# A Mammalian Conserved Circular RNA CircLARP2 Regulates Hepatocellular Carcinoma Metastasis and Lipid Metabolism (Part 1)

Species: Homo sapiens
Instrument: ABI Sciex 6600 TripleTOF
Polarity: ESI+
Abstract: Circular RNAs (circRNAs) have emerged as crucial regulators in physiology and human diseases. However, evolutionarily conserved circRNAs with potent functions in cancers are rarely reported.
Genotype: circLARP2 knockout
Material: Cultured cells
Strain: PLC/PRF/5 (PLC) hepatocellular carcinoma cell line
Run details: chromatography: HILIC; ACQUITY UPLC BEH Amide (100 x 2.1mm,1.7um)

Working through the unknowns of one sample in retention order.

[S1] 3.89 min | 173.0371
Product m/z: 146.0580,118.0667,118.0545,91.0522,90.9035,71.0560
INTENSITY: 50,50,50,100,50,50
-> The ion is C6H9N2O2S+. This ion alone may not settle the call. Some main peaks are unassigned, so the spectrum may be mixed.

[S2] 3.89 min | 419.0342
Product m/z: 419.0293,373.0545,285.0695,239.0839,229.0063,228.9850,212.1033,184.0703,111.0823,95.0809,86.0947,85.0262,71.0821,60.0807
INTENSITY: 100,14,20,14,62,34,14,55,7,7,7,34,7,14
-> Fragments with one fitting formula: 60.0807 C3H10N+. Formula: undetermined. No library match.

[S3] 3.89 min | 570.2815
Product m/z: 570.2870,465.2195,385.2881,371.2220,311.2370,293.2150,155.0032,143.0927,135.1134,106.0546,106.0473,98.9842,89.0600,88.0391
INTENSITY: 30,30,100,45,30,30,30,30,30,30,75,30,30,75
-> Tentatively the lipid LPS 22:6 (C28H44NO9P, [M+H]+). This scan alone may not settle the call. Estimated probability 0.69.
Peak formulas, by exact mass: m/z 570.2870 precursor | m/z 385.2881 C22H42O3P+ | m/z 311.2370 C22H31O+ | m/z 98.9842 H4O4P+ | m/z 89.0600 C4H9O2+ | m/z 88.0391 C3H6NO2+

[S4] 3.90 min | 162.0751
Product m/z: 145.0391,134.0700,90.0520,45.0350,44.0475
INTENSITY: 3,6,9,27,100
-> Ion formula probably C6H12NO4+. This ion alone may not settle the call. Some main peaks are unassigned, so the spectrum may be mixed.

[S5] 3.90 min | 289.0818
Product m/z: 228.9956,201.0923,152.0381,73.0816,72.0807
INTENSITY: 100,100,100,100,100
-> Ion formula probably C11H17N2O5S+. This ion alone may not settle the call. Estimated probability 0.51.
Peak formulas, by exact mass: m/z 201.0923 C10H17O2S+ | m/z 152.0381 C4H10NO3S+ | m/z 72.0807 C4H10N+

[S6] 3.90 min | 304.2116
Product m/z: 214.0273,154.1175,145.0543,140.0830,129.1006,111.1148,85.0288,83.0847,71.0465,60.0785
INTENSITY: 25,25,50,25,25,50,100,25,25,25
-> Fragments with one fitting formula: 85.0288 C4H5O2+, 83.0847 C6H11+. Formula: undetermined. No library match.

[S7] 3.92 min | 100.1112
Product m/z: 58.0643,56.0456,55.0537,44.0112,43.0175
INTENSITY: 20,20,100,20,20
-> Likely formula C6H13N ([M+H]+, ion C6H14N+). Estimated probability 0.77.
Peak formulas, by exact mass: m/z 58.0643 C3H8N+ | m/z 55.0537 C4H7+
Chance of each structure for C6H13N [M+H]+: Hexamethyleneimine, C1CCCNCC1: 34% | 2-ethyl-3-methylcyclopropan-1-amine, CCC1C(C)C1N: 3% | not listed: 63%

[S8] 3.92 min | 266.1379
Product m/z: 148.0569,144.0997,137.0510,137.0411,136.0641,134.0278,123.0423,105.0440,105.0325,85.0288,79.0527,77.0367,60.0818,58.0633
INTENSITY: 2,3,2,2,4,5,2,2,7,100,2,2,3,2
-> Ranked ion formulas (unconfirmed): C14H20NO4+ 0.72. Assuming C14H20NO4+: main product ions: 105.0325 C7H5O+, 85.0288 C4H5O2+. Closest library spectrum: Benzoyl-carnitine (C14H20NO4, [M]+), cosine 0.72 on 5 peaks; too weak to name it.

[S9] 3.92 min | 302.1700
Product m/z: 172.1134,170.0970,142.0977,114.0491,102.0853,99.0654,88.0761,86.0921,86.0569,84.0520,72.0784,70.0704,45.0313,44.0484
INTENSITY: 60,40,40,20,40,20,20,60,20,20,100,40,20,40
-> Ion formula probably C13H24N3O5+. This ion alone may not settle the call. The spectrum may be mixed.

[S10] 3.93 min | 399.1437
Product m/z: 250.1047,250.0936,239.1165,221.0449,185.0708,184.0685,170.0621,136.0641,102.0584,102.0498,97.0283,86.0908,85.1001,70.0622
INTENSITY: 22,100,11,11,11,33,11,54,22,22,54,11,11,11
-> Fragments with one fitting formula: 85.1001 C6H13+. Formula: undetermined. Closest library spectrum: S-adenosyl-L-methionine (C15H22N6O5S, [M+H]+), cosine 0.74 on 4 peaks; too weak to name it. The spectrum may be mixed.

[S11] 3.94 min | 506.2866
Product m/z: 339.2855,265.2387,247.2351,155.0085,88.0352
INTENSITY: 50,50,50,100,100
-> Ion formula probably C24H45NO8P+.

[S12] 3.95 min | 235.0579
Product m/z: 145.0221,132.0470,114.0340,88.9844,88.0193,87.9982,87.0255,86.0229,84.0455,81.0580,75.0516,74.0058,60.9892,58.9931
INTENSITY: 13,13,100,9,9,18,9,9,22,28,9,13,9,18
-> Fragments with one fitting formula: 86.0229 C3H4NO2+. Formula: undetermined. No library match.

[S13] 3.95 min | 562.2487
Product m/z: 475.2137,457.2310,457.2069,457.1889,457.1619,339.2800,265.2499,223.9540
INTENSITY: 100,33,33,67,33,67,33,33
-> Ion formula probably C24H46KNO9P+. This ion alone may not settle the call.

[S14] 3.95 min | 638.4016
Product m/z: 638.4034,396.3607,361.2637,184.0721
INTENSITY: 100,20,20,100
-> Ion formula probably C31H61NO10P+. Estimated probability 0.51.
Peak formulas, by exact mass: m/z 638.4034 precursor | m/z 396.3607 C28H46N+ | m/z 184.0721 C5H15NO4P+

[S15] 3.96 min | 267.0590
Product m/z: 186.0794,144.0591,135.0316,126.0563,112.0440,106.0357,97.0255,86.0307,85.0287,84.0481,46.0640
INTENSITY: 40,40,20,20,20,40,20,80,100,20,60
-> Fragments with one fitting formula: 85.0287 C4H5O2+, 46.0640 C2H8N+. Formula: undetermined. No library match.

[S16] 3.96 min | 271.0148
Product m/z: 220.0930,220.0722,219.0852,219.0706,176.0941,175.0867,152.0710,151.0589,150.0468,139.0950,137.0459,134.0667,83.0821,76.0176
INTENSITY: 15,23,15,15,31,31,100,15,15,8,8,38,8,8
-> Ion formula probably C8H12KN2O4S+. This ion alone may not settle the call. Some main peaks are unassigned, so the spectrum may be mixed.

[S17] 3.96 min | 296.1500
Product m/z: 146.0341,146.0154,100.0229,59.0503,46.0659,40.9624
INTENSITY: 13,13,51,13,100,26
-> Fragments with one fitting formula: 59.0503 C3H7O+, 46.0659 C2H8N+. Formula: undetermined. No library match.

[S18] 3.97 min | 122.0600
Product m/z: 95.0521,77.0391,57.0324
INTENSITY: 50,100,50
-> The ion is C7H8NO+. Estimated probability 0.92.
Peak formulas, by exact mass: m/z 77.0391 C6H5+ | m/z 57.0324 C3H5O+

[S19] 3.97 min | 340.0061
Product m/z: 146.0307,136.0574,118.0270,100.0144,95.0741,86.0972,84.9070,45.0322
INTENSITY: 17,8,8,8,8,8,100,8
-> Fragments with one fitting formula: 86.0972 C5H12N+, 45.0322 C2H5O+. Formula: undetermined. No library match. The spectrum may be mixed.

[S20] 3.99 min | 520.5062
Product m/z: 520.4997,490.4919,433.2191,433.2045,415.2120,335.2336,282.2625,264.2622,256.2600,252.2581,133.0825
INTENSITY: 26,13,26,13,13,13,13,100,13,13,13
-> Ion formula probably C34H66NO2+. Some main peaks are unassigned, so the spectrum may be mixed.

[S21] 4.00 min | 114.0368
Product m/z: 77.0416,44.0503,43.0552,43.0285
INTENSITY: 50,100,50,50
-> Ion formula probably C5H8NS+. Estimated probability 0.51.
Peak formulas, by exact mass: m/z 44.0503 C2H6N+ | m/z 43.0552 C3H7+
Chance of each structure for C5H7NS [M+H]+: 2,4-dimethylthiazole, Cc1csc(C)n1: 26% | not listed: 74%

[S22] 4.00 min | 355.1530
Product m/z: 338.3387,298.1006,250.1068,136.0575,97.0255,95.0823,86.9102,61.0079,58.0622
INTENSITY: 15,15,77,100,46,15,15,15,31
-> Ion formula probably C14H23N6O3S+. Estimated probability 0.72.
Peak formulas, by exact mass: m/z 250.1068 C14H12N5+
Chance of each structure for C14H23N6O3S [M]+: S-Adenosylmethioninamine, C[S+](CCCN)CC1OC(n2cnc3c(N)ncnc32)C(O)C1O: 30% | not listed: 70%

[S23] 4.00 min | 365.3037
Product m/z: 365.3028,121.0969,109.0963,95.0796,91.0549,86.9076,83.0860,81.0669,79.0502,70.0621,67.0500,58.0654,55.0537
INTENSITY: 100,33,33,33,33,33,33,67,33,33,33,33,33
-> Ion formula probably C23H41O3+. This scan alone may not settle the call. Some main peaks are unassigned, so the spectrum may be mixed.

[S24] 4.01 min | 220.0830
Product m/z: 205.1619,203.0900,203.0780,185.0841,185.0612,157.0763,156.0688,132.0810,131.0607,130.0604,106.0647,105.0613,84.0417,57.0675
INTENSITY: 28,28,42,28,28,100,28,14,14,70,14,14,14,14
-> The ion is C9H10N5O2+. This ion alone may not settle the call. Some main peaks are unassigned, so the spectrum may be mixed. The spectrum may be mixed.

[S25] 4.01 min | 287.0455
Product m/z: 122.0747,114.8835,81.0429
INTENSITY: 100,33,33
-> Ion formula probably C9H16KN2O4S+. This ion alone may not settle the call.

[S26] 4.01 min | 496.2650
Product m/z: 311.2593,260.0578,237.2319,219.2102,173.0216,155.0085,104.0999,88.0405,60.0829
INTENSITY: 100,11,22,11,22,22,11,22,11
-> Probably LPS 16:1, C22H42NO9P, as [M+H]+. Estimated probability 0.73.
Peak formulas, by exact mass: m/z 311.2593 C19H35O3+ | m/z 219.2102 C16H27+ | m/z 88.0405 C3H6NO2+

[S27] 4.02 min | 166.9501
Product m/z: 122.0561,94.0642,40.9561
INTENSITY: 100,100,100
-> Ion formula probably C4HNaO4P+. May be an in-source fragment. Some main peaks are unassigned, so the spectrum may be mixed.

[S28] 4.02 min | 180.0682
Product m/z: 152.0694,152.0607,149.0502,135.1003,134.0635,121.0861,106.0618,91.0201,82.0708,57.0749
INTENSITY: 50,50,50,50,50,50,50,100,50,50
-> [M+H]+ of C6H13NO3S; best candidate, uncertain: Fudosteine, NC(CSCCCO)C(=O)O. Estimated probability 0.56.
Peak formulas, by exact mass: m/z 134.0635 C5H12NOS+ | m/z 121.0861 C5H13O3+ | m/z 91.0201 C3H7OS+

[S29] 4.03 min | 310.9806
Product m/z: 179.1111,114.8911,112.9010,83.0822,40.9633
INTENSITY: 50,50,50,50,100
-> Likely inorganic or metal-containing ion. Estimated probability 0.65.
